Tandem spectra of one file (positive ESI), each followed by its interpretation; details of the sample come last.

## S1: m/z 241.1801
1) mz:55.0552 ab:61 (C4H7+ (loss of C10H18O3))
2) mz:67.0551 ab:98 (C5H7+ (loss of C9H18O3))
3) mz:69.0707 ab:94 (C5H9+ (loss of C9H16O3))
4) mz:71.0863 ab:44 (C5H11+ (loss of C9H14O3))
5) mz:79.0542 ab:48 (C6H7+ (loss of C8H18O3))
6) mz:81.0699 ab:150 (C6H9+ (loss of C8H16O3))
7) mz:83.0855 ab:56 (C6H11+ (loss of C8H14O3))
8) mz:91.0542 ab:67 (C7H7+ (loss of C7H18O3))
9) mz:93.0699 ab:109 (C7H9+ (loss of C7H16O3))
10) mz:95.0856 ab:223 (C7H11+ (loss of C7H14O3))
11) mz:99.0805 ab:68 (C6H11O+ (loss of C8H14O2))
12) mz:105.0700 ab:211 (C8H9+ (loss of C6H16O3))
13) mz:107.0856 ab:110 (C8H11+ (loss of C6H14O3))
14) mz:109.1013 ab:131 (C8H13+ (loss of C6H12O3))
15) mz:113.0598 ab:46 (C6H9O2+ (loss of C8H16O))
16) mz:115.0389 ab:46 (C5H7O3+ (loss of C9H18))
17) mz:119.0856 ab:48 (C9H11+ (loss of C5H14O3))
18) mz:121.1012 ab:195 (C9H13+ (loss of C5H12O3))
19) mz:122.0965 ab:142
20) mz:131.0857 ab:65 (C10H11+ (loss of C4H14O3))
21) mz:135.1169 ab:75 (C10H15+ (loss of C4H10O3))
22) mz:145.1013 ab:60 (C11H13+ (loss of C3H12O3))
23) mz:149.0960 ab:46
24) mz:153.0909 ab:77 (C9H13O2+ (loss of C5H12O))
25) mz:154.0944 ab:89
26) mz:163.1481 ab:82 (C12H19+ (loss of C2H6O3))
27) mz:171.1166 ab:44 (C13H15+ (loss of CH10O3))
28) mz:177.1639 ab:177 (C13H21+ (loss of CH2O2 + H2O))
29) mz:180.1292 ab:53
30) mz:182.0897 ab:57
31) mz:187.1482 ab:156 (C14H19+ (loss of 3 H2O))
32) mz:198.1126 ab:207
33) mz:199.1160 ab:1000
34) mz:200.1178 ab:215
35) mz:205.1588 ab:149 (C14H21O+ (loss of 2 H2O))
36) mz:223.1695 ab:175 (C14H23O2+ (loss of H2O))
ID: Composition C14H25O3+; not identified further. Confidence 0.96. tR 4.9 min.

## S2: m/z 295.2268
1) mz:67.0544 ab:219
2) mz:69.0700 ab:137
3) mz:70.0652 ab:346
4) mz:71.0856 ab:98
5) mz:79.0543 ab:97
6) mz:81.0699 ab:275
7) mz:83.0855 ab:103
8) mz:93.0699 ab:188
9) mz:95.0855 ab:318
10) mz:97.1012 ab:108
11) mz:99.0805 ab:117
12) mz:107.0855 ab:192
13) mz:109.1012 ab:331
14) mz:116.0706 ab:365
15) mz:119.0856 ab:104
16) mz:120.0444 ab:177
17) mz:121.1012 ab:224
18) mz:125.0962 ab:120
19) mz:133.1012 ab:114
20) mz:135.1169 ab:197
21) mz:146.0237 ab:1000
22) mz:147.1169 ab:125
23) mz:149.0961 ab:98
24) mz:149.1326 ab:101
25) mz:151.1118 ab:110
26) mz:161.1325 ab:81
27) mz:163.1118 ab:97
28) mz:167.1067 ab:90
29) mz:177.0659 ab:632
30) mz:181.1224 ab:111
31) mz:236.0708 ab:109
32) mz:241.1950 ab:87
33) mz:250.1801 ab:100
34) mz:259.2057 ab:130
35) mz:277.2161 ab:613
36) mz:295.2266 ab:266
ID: Neutral losses: H2O to 277.2161, 2 H2O to 259.2057. Low-mass fragments fit 163.1118 C11H15O+, 161.1325 C12H17+, 151.1118 C10H15O+, 149.1326 C11H17+, 149.0961 C10H13O+, 147.1169 C11H15+, 135.1169 C10H15+, 133.1012 C10H13+, 125.0962 C8H13O+, 121.1012 C9H13+, 119.0856 C9H11+, 109.1012 C8H13+, 107.0855 C8H11+, 99.0805 C6H11O+, 97.1012 C7H13+, 95.0855 C7H11+, 93.0699 C7H9+, 83.0855 C6H11+, 81.0699 C6H9+, 79.0543 C6H7+, 71.0856 C5H11+, 70.0652 C4H8N+, 69.0700 C5H9+, 67.0544 C5H7+. No formula scored well. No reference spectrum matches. tR 4.9 min.

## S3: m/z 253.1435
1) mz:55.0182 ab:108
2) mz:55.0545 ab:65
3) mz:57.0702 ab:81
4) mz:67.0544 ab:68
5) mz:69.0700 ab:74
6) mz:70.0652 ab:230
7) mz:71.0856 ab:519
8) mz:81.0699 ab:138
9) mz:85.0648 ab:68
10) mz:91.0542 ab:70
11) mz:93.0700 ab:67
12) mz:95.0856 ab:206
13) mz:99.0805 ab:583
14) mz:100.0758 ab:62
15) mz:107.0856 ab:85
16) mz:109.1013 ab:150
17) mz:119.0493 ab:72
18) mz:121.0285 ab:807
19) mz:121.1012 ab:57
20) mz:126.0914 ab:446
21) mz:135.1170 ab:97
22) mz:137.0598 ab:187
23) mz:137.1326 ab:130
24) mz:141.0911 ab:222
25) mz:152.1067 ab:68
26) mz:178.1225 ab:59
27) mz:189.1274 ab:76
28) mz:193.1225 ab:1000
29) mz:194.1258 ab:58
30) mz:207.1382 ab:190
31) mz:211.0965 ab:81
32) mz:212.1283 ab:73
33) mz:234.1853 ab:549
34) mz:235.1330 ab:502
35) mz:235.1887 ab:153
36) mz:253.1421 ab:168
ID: Neutral losses: H2O to 235.1330, CH2O2 to 207.1382, C2H4O2 to 193.1225. Low-mass fragments fit 141.0911 C8H13O2+, 137.1326 C10H17+, 137.0598 C8H9O2+, 135.1170 C10H15+, 121.1012 C9H13+, 109.1013 C8H13+, 107.0856 C8H11+, 100.0758 C5H10NO+, 99.0805 C6H11O+, 95.0856 C7H11+, 93.0700 C7H9+, 91.0542 C7H7+, 85.0648 C5H9O+, 81.0699 C6H9+, 71.0856 C5H11+, 70.0652 C4H8N+, 69.0700 C5H9+, 67.0544 C5H7+, 57.0702 C4H9+, 55.0545 C4H7+, 55.0182 C3H3O+. No formula scored well. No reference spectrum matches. tR 5.0 min.

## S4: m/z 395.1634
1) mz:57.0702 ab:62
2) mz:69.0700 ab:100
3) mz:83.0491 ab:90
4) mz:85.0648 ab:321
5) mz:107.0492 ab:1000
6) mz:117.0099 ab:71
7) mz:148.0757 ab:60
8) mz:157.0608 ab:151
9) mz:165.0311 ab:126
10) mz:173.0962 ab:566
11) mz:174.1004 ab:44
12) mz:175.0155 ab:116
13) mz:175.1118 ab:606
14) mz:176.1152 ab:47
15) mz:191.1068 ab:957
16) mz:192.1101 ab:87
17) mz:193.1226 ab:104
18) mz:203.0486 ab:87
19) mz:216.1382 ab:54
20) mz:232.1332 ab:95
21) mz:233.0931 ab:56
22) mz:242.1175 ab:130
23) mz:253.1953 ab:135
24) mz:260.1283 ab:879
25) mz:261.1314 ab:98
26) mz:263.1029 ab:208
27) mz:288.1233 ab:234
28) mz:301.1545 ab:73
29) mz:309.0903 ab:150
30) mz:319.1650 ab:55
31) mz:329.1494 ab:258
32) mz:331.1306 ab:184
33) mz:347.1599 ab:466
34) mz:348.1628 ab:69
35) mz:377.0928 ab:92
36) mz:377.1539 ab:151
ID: Likely calcium adduct ion: CaC13H31N4O5S+. Confidence 0.58. tR 4.9 min.

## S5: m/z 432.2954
1) mz:60.0447 ab:212 (C2H6NO+)
2) mz:67.0544 ab:111 (C5H7+)
3) mz:69.0700 ab:98 (C5H9+)
4) mz:70.0289 ab:80 (C3H4NO+)
5) mz:74.0237 ab:1000 (C2H4NO2+)
6) mz:81.0699 ab:171 (C6H9+)
7) mz:83.0856 ab:79 (C6H11+)
8) mz:93.0700 ab:80 (C7H9+)
9) mz:95.0856 ab:185 (C7H11+)
10) mz:104.0343 ab:532 (C3H6NO3+)
11) mz:107.0856 ab:95 (C8H11+)
12) mz:109.1012 ab:130 (C8H13+)
13) mz:117.0100 ab:156
14) mz:121.1012 ab:155 (C9H13+)
15) mz:133.1011 ab:106 (C10H13+)
16) mz:135.1169 ab:83 (C10H15+)
17) mz:147.0207 ab:77
18) mz:147.1168 ab:104 (C11H15+)
19) mz:151.0391 ab:107 (C8H7O3+)
20) mz:157.1013 ab:91 (C12H13+)
21) mz:163.0730 ab:111
22) mz:177.0884 ab:212
23) mz:207.0991 ab:78
24) mz:253.1950 ab:297 (C19H25+ (loss of C3H17NO7))
25) mz:254.1986 ab:87
26) mz:271.2058 ab:540 (C19H27O+ (loss of C3H15NO6))
27) mz:272.2094 ab:190
28) mz:290.2482 ab:76 (C19H32NO+ (loss of C3H10O6))
29) mz:292.2631 ab:106 (C19H34NO+ (loss of C3H8O6))
30) mz:336.2528 ab:143 (C20H34NO3+ (loss of C2H8O4))
31) mz:354.2638 ab:922 (C20H36NO4+ (loss of C2H6O3))
32) mz:355.2661 ab:193
33) mz:372.2744 ab:474 (C20H38NO5+ (loss of C2H4O2))
34) mz:377.0916 ab:87
35) mz:413.3033 ab:215
36) mz:414.3087 ab:104
ID: Likely 4-acetyloxy-2-amino-3,5,14-trihydroxyicos-6-enoic acid, CCCCCCC(O)CCCCCCC=CC(O)C(OC(C)=O)C(O)C(N)C(=O)O or a close isomer (C22H41NO7, [M+H]+). Confidence 0.75. tR 5.0 min.
Chance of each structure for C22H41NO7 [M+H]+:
- Sphingofungin C, CCCCCCC(O)CCCCCCC=CC(OC(C)=O)C(O)C(O)C(N)C(=O)O 0.21
- 4-acetyloxy-2-amino-3,5,14-trihydroxyicos-6-enoic acid, CCCCCCC(O)CCCCCCC=CC(O)C(OC(C)=O)C(O)C(N)C(=O)O 0.04
- other 0.75

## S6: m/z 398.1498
1) mz:69.0700 ab:21
2) mz:81.0699 ab:33 (C6H9+)
3) mz:91.0542 ab:124 (C7H7+ benzyl/tropylium)
4) mz:95.0492 ab:26 (C6H7O+)
5) mz:95.0856 ab:34 (C7H11+)
6) mz:105.0336 ab:395 (C7H5O+ benzoyl)
7) mz:107.0492 ab:42 (C7H7O+ (*C(O)c1ccccc1))
8) mz:109.1013 ab:28
9) mz:121.1013 ab:22
10) mz:132.0809 ab:234 (C9H10N+)
11) mz:146.0240 ab:24
12) mz:146.0601 ab:661 (C9H8NO+)
13) mz:147.0638 ab:40
14) mz:147.1172 ab:21
15) mz:150.0914 ab:30 (C9H12NO+)
16) mz:177.0886 ab:33
17) mz:191.1069 ab:20
18) mz:233.0710 ab:64 (C15H9N2O+ (loss of C9H11NO2))
19) mz:235.0863 ab:24
20) mz:249.0660 ab:57 (C15H9N2O2+ (loss of C9H11NO))
21) mz:251.0814 ab:53 (C15H11N2O2+ (loss of C9H9NO))
22) mz:259.1701 ab:31
23) mz:261.0660 ab:257 (C16H9N2O2+ (loss of C8H11NO))
24) mz:262.0701 ab:33
25) mz:292.1082 ab:518 (C17H14N3O2+ (*C1c2nc3ccccc3c(=O)n2-c2ccccc2C(=O)N1C))
26) mz:293.1116 ab:69
27) mz:311.1184 ab:31 (C21H15N2O+ (loss of C3H5NO2))
28) mz:323.1179 ab:486 (C22H15N2O+ (loss of C2H5NO2))
29) mz:324.1210 ab:73
30) mz:339.1126 ab:320 (C22H15N2O2+ (loss of C2H5NO))
31) mz:340.1154 ab:46
32) mz:367.1073 ab:37 (C23H15N2O3+ (loss of CH5N))
33) mz:370.1552 ab:51 (C23H20N3O2+ (loss of CO))
34) mz:380.1394 ab:173 (C24H18N3O2+ (loss of H2O))
35) mz:381.1421 ab:39
36) mz:398.1499 ab:1000 (precursor)
ID: [M+H]+ of C24H19N3O3, probably benzomalvin E, CN1C(=O)c2ccccc2-n2c(nc3ccccc3c2=O)C1C(O)c1ccccc1. Confidence 0.71. tR 5.0 min.
Chance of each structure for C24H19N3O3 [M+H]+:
- benzomalvin E, CN1C(=O)c2ccccc2-n2c(nc3ccccc3c2=O)C1C(O)c1ccccc1 0.71
- other 0.29

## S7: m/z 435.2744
1) mz:67.0544 ab:125 (C5H7+)
2) mz:69.0700 ab:285 (C5H9+)
3) mz:71.0493 ab:171 (C4H7O+)
4) mz:74.0237 ab:171
5) mz:81.0700 ab:822 (C6H9+)
6) mz:83.0855 ab:124 (C6H11+)
7) mz:85.0285 ab:172 (C4H5O2+)
8) mz:93.0699 ab:278 (C7H9+)
9) mz:95.0856 ab:476 (C7H11+)
10) mz:103.0391 ab:219 (C4H7O3+)
11) mz:105.0700 ab:248 (C8H9+)
12) mz:107.0856 ab:475 (C8H11+)
13) mz:109.1012 ab:451 (C8H13+)
14) mz:119.0856 ab:479 (C9H11+)
15) mz:121.1015 ab:265 (C9H13+)
16) mz:123.1169 ab:327 (C9H15+)
17) mz:127.0391 ab:296 (C6H7O3+)
18) mz:127.1118 ab:162 (C8H15O+)
19) mz:133.1013 ab:454 (C10H13+)
20) mz:135.1169 ab:1000 (C10H15+)
21) mz:145.0497 ab:165 (C6H9O4+)
22) mz:147.1170 ab:344 (C11H15+)
23) mz:149.1325 ab:387 (C11H17+)
24) mz:161.1326 ab:286 (C12H17+)
25) mz:163.1481 ab:342 (C12H19+)
26) mz:165.0909 ab:522 (C10H13O2+)
27) mz:177.0883 ab:212
28) mz:179.0703 ab:798 (C10H11O3+)
29) mz:189.1639 ab:135 (C14H21+)
30) mz:197.0810 ab:994 (C10H13O4+)
31) mz:203.1796 ab:448 (C15H23+)
32) mz:207.0988 ab:134
33) mz:217.0973 ab:299
34) mz:221.1898 ab:130 (C15H25O+)
35) mz:245.0924 ab:501
36) mz:273.2575 ab:253 (C20H33+ (loss of C5H6O6))
ID: Best ion formula, uncertain: C25H39O6+. Confidence 0.86. tR 5.0 min.

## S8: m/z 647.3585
1) mz:163.0727 ab:160 (C6H7N6+)
2) mz:177.0884 ab:806 (C7H9N6+)
3) mz:178.0922 ab:43
4) mz:195.0992 ab:37
5) mz:207.0990 ab:1000 (C8H11N6O+)
6) mz:208.1025 ab:60
7) mz:239.1251 ab:104 (C9H15N6O2+)
8) mz:253.1408 ab:112 (C10H17N6O2+)
9) mz:269.1359 ab:134 (C10H17N6O3+)
10) mz:283.1515 ab:542 (C11H19N6O3+)
11) mz:284.1544 ab:44
12) mz:301.1621 ab:170 (C11H21N6O4+)
13) mz:315.1777 ab:68 (C12H23N6O4+)
ID: Best ion formula, uncertain: C24H47N12O9+. Confidence 0.54. tR 5.0 min.
Chance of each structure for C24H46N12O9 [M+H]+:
- COCN(COC)c1nc(NCOCNc2nc(N(COC)COC)nc(N(COC)COC)n2)nc(N(COC)COC)n1 0.33
- other 0.67

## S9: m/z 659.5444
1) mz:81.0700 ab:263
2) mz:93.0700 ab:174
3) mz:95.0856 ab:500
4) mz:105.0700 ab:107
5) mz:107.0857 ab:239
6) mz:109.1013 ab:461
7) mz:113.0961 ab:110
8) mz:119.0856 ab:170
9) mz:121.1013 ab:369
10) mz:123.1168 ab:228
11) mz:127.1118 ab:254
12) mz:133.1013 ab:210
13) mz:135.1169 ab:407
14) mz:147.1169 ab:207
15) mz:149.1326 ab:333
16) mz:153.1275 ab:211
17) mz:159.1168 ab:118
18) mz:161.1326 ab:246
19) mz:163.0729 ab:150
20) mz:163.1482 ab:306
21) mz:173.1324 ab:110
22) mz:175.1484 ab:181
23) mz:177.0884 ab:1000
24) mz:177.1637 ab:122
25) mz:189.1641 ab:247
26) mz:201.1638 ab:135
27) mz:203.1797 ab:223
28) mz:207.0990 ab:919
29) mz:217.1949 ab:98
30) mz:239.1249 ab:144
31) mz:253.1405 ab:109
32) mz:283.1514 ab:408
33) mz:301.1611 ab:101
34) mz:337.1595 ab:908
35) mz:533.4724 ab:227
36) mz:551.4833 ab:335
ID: Low-mass fragments fit 173.1324 C13H17+, 163.1482 C12H19+, 161.1326 C12H17+, 159.1168 C12H15+, 153.1275 C10H17O+, 149.1326 C11H17+, 147.1169 C11H15+, 135.1169 C10H15+, 133.1013 C10H13+, 127.1118 C8H15O+, 123.1168 C9H15+, 121.1013 C9H13+, 119.0856 C9H11+, 113.0961 C7H13O+, 109.1013 C8H13+, 107.0857 C8H11+, 105.0700 C8H9+, 95.0856 C7H11+, 93.0700 C7H9+, 81.0700 C6H9+. No formula scored well. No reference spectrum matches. tR 5.0 min.

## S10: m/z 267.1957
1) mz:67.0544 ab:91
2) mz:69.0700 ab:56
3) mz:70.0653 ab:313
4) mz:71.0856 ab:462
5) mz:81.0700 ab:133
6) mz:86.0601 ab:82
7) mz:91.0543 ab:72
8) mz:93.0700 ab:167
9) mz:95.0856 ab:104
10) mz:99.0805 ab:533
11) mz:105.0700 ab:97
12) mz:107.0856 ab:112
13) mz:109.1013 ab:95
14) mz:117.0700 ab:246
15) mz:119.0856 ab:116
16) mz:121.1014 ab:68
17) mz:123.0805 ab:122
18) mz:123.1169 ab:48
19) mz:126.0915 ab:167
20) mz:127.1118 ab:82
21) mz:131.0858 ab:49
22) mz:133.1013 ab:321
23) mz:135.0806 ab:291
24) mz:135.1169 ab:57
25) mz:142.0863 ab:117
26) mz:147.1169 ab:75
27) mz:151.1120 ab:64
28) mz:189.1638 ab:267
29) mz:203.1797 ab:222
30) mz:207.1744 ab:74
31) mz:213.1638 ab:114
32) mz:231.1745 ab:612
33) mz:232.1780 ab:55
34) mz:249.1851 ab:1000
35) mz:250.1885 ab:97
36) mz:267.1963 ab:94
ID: Neutral losses: H2O to 249.1851, 2 H2O to 231.1745, 3 H2O to 213.1638, CH2O2 + H2O to 203.1797. Low-mass fragments fit 151.1120 C10H15O+, 147.1169 C11H15+, 135.1169 C10H15+, 135.0806 C9H11O+, 133.1013 C10H13+, 127.1118 C8H15O+, 123.0805 C8H11O+, 121.1014 C9H13+, 119.0856 C9H11+, 109.1013 C8H13+, 107.0856 C8H11+, 105.0700 C8H9+, 99.0805 C6H11O+, 95.0856 C7H11+, 93.0700 C7H9+, 91.0543 C7H7+, 81.0700 C6H9+, 71.0856 C5H11+, 69.0700 C5H9+, 67.0544 C5H7+. No formula scored well. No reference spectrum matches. tR 5.0 min.

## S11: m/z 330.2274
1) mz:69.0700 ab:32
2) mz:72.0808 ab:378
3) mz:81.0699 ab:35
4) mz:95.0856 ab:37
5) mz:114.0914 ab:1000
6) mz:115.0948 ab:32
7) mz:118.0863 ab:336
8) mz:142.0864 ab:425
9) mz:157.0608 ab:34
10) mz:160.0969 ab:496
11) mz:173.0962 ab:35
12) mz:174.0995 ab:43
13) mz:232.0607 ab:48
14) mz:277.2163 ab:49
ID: Candidate ion formulas, none certain: C17H32NO5+ 0.60. If right, neutral C17H31NO5, [M+H]+. If C17H32NO5+: fragment formulas: 160.0969 C7H14NO3+, 142.0864 C7H12NO2+, 118.0863 C5H12NO2+, 114.0914 C6H12NO+, 72.0808 C4H10N+. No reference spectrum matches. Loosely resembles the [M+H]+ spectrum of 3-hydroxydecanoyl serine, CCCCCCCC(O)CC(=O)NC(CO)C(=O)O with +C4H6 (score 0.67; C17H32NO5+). tR 4.9 min.

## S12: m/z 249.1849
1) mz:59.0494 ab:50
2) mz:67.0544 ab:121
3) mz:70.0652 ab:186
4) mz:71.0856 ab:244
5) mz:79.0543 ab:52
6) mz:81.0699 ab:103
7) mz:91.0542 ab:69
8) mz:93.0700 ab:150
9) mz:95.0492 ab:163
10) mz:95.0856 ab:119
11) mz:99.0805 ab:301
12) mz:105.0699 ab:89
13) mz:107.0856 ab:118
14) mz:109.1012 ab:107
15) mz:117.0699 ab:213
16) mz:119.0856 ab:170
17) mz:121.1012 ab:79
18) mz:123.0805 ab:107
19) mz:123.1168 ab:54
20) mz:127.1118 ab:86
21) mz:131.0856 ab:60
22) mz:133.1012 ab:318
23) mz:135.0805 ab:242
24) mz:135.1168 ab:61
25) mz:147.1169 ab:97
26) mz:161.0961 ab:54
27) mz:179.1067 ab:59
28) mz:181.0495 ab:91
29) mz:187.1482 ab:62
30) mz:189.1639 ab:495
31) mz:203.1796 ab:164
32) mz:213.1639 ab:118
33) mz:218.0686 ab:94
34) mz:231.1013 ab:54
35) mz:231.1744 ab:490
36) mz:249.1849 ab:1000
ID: Neutral losses: H2O to 231.1744, 2 H2O to 213.1639, CH2O2 to 203.1796, C2H4O2 to 189.1639. Low-mass fragments fit 147.1169 C11H15+, 135.1168 C10H15+, 135.0805 C9H11O+, 133.1012 C10H13+, 131.0856 C10H11+, 127.1118 C8H15O+, 123.1168 C9H15+, 123.0805 C8H11O+, 121.1012 C9H13+, 119.0856 C9H11+, 117.0699 C9H9+, 109.1012 C8H13+, 107.0856 C8H11+, 105.0699 C8H9+, 99.0805 C6H11O+, 95.0856 C7H11+, 95.0492 C6H7O+, 93.0700 C7H9+, 91.0542 C7H7+, 81.0699 C6H9+, 79.0543 C6H7+, 71.0856 C5H11+, 70.0652 C4H8N+, 67.0544 C5H7+, 59.0494 C3H7O+. No formula scored well. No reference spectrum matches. tR 4.9 min.

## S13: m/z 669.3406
1) mz:177.0883 ab:81
2) mz:185.0549 ab:32
3) mz:207.0990 ab:97
4) mz:217.0808 ab:122 (C7H10N6NaO+)
5) mz:249.1071 ab:86 (C8H14N6NaO2+)
6) mz:261.1072 ab:138 (C9H14N6NaO2+)
7) mz:263.1230 ab:58
8) mz:283.1516 ab:30
9) mz:293.1333 ab:1000
10) mz:294.1360 ab:67
11) mz:337.1594 ab:505 (C12H22N6NaO4+)
12) mz:338.1623 ab:43
13) mz:369.1855 ab:196
14) mz:445.2926 ab:31
15) mz:507.2933 ab:79
16) mz:575.2775 ab:99
17) mz:607.3035 ab:509 (C22H40N12NaO7+ (loss of C2H6O2))
18) mz:608.3057 ab:85
19) mz:639.3292 ab:313 (C23H44N12NaO8+ (loss of CH2O))
20) mz:640.3317 ab:53
21) mz:669.3419 ab:152 (precursor)
ID: Best ion formula, uncertain: C24H46N12NaO9+. Confidence 0.68. tR 4.8 min.
Chance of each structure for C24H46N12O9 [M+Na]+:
- COCN(COC)c1nc(NCOCNc2nc(N(COC)COC)nc(N(COC)COC)n2)nc(N(COC)COC)n1 0.18
- other 0.82

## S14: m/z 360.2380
1) mz:72.0808 ab:30
2) mz:140.0707 ab:91 (C7H10NO2+)
3) mz:158.0813 ab:1000 (C7H12NO3+)
4) mz:159.0847 ab:43
5) mz:177.0884 ab:164
6) mz:186.0763 ab:140 (C8H12NO4+ (loss of C10H22O2))
7) mz:204.0868 ab:247 (C8H14NO5+ (loss of C10H20O))
8) mz:207.0990 ab:73
9) mz:217.0977 ab:34
10) mz:245.0923 ab:54
11) mz:293.0954 ab:33
ID: Ion C18H34NO6+, likely [M+H]+ of C18H33NO6; structure open. Confidence 0.77. tR 4.9 min.

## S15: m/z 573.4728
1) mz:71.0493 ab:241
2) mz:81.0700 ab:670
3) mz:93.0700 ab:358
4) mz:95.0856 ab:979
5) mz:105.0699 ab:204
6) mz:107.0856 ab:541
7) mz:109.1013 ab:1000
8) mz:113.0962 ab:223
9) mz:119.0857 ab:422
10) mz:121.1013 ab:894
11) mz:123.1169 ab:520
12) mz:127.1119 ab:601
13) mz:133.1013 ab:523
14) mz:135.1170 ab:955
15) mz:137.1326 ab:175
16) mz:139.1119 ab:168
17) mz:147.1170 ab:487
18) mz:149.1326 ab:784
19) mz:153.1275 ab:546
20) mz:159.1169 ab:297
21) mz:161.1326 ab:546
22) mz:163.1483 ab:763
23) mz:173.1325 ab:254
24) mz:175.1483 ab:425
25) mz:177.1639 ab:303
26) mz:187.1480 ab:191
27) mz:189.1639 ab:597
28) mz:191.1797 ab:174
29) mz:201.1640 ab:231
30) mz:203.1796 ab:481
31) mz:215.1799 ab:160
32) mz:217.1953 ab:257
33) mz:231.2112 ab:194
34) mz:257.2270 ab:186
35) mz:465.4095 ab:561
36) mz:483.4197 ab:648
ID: Candidate ion formulas, none certain: C33H65O7+ 0.85. If right, neutral C33H64O7, [M+H]+. If C33H65O7+: peaks explained: 483.4197 C33H55O2+, 257.2270 C19H29+, 231.2112 C17H27+, 217.1953 C16H25+, 215.1799 C16H23+, 203.1796 C15H23+, 201.1640 C15H21+, 191.1797 C14H23+, 189.1639 C14H21+, 187.1480 C14H19+, 177.1639 C13H21+, 175.1483 C13H19+, 173.1325 C13H17+, 163.1483 C12H19+, 161.1326 C12H17+, 159.1169 C12H15+, 153.1275 C10H17O+, 149.1326 C11H17+, 147.1170 C11H15+, 139.1119 C9H15O+, 137.1326 C10H17+, 135.1170 C10H15+, 133.1013 C10H13+, 127.1119 C8H15O+, 123.1169 C9H15+, 121.1013 C9H13+, 119.0857 C9H11+, 113.0962 C7H13O+, 109.1013 C8H13+, 107.0856 C8H11+, 105.0699 C8H9+, 95.0856 C7H11+, 93.0700 C7H9+, 81.0700 C6H9+, 71.0493 C4H7O+. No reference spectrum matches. tR 4.9 min.

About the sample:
Organism listed for the study: Alternaria
Instrument: Q Exactive
Run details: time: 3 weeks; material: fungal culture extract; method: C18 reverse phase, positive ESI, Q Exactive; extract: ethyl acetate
Title: Chemical and Genetic Fungal Diversity
Tags: LCMS, ALTERNARIA
